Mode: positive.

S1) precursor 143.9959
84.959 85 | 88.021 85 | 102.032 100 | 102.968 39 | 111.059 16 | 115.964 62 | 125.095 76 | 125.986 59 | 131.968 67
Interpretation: Reads as inorganic or metal-containing ion. This scan alone may not settle the call. Retention 6.4 min.

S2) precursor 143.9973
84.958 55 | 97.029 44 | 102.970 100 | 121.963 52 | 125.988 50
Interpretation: Reads as inorganic or metal-containing ion. Retention 6.6 min.

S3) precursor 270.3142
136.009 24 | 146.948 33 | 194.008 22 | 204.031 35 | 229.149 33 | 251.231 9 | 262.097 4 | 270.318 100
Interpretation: Tentative composition C18H40N+. This scan alone may not settle the call. Some main peaks are unassigned, so the spectrum may be mixed. Retention 6.6 min.

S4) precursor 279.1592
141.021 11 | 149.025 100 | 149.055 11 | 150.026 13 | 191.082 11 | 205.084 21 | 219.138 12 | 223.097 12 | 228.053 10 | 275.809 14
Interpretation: Ion formula C16H23O4+; adduct and structure open. Retention 6.5 min.

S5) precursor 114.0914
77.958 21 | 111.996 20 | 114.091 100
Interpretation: Tentative composition C6H12NO+. This scan alone may not settle the call. Retention 6.4 min.

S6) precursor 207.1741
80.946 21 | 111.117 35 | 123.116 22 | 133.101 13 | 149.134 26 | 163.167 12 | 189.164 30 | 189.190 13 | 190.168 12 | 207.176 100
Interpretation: Likely formula C14H22O ([M+H]+, ion C14H23O+). Retention 6.4 min.

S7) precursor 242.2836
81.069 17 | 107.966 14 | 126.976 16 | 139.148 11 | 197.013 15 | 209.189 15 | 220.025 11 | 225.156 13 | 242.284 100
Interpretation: Tentative composition C16H36N+. Retention 6.3 min.

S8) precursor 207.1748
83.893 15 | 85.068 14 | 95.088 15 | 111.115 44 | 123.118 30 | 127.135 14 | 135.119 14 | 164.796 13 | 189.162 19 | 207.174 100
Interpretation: Likely formula C14H22O ([M+H]+, ion C14H23O+). Some main peaks are unassigned, so the spectrum may be mixed. Retention 6.5 min.

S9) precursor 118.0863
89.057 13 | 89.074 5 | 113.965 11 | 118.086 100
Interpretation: Ion formula C5H12NO2+; adduct and structure open. Retention 5.9 min.

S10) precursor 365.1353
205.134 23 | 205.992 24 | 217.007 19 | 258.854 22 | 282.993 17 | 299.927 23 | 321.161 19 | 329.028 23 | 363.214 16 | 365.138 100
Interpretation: Tentative composition C20H22NaO5+. This ion alone may not settle the call. Some main peaks are unassigned, so the spectrum may be mixed. Retention 6.3 min.

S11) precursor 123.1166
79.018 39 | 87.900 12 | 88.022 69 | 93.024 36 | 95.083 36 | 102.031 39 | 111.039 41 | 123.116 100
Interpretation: Tentative composition C9H15+. This scan alone may not settle the call. Some main peaks are unassigned, so the spectrum may be mixed. Retention 6.5 min.

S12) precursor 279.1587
123.117 8 <C9H15+> | 148.892 9 | 149.024 100 <C8H5O3+> | 150.024 7 | 176.976 10 | 205.084 20 <C12H13O3+ loss of C4H10O> | 207.169 7 | 219.058 8 | 249.131 8 | 261.223 9
Interpretation: Tentatively Dibutyl phthalate, CCCCOC(=O)c1ccccc1C(=O)OCCCC or a related isomer (C16H22O4, [M+H]+). Retention 6.5 min.
Candidates for C16H22O4 [M+H]+, with the chance of each: Dibutyl phthalate, CCCCOC(=O)c1ccccc1C(=O)OCCCC, p=43% | Butyl isobutyl phthalate, CCCCOC(=O)c1ccccc1C(=O)OCC(C)C, p=10% | none of these, p=47%

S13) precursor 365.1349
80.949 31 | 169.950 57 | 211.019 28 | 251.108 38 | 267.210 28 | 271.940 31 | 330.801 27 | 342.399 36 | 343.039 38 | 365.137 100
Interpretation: Tentative composition C20H22NaO5+. This ion alone may not settle the call. Some main peaks are unassigned, so the spectrum may be mixed. Retention 6.4 min.

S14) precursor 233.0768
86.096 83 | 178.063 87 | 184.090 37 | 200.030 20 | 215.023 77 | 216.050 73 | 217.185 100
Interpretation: Mass differences fit NH3 to 216.050. Retention 6.3 min.

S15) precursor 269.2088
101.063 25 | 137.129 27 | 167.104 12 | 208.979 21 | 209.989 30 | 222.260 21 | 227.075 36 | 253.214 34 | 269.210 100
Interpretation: Ion formula C14H30NaO3+; adduct and structure open. This ion alone may not settle the call. Retention 6.1 min.

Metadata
Source given for the study: Homo sapiens
MS platform: maXis
Preparation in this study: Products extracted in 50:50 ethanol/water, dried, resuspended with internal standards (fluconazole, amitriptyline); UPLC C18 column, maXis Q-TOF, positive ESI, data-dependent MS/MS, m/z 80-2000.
This injection: material: personal beauty product; method: UPLC-Q-TOF maXis positive mode
Study: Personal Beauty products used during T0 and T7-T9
